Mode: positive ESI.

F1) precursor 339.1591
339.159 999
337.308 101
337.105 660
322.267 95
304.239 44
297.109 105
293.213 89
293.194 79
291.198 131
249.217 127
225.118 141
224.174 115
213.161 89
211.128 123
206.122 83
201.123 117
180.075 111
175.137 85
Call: Tentative composition C19H24NaO4+. This ion alone may not settle the call. It comes off at 292 s.

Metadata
Organism or sample type: Homo sapiens
Mass spectrometer: maXis
Preparation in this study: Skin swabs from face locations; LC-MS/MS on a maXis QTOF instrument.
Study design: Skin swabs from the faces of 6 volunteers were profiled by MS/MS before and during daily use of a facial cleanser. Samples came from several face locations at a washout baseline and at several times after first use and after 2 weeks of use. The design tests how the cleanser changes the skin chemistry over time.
Time: day 14, 0 hours after use
Material: facial skin swab
Treatment: Colgate facial cleanser
Data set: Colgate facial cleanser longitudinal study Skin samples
Keywords: Facial cleanser, skin, temporal
Repository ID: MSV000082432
